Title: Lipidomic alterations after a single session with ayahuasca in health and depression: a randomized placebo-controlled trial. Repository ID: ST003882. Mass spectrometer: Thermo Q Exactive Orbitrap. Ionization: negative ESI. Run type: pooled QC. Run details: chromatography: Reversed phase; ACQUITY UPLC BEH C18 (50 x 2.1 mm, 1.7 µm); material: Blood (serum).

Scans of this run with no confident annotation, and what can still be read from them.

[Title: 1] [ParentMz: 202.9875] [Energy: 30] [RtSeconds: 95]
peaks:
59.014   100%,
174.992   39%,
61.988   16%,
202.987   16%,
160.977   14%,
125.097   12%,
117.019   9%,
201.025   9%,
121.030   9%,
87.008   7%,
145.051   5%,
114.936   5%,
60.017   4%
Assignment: Precursor loses CO to 174.992, C2H2O to 160.977. Low-mass fragments fit 87.008 C3H3O3-, 59.014 C2H3O2-.

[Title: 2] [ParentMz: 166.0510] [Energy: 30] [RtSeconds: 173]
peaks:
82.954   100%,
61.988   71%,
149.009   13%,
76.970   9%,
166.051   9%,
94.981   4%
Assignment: Tentative composition C8H8NO3-. Much of the strong signal is not assigned to this ion.

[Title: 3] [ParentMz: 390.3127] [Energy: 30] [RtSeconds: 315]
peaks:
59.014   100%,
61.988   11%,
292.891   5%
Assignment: Candidate ion formulas, none certain: C23H40N3O2-, score 0.11. Low-mass fragments fit 59.014 C2H3O2-. The spectrum may be mixed.

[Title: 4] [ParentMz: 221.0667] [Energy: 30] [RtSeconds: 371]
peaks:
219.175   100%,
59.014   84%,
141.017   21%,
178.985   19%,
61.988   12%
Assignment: Precursor loses C6H10O5 to 59.014. Low-mass fragments fit 59.014 C2H3O2-. The spectrum may be mixed.

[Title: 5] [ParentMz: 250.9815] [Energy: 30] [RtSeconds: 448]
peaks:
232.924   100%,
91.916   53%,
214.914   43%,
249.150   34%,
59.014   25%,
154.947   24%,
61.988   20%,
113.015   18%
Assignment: Reads as inorganic or metal-containing ion. (p = 0.80)
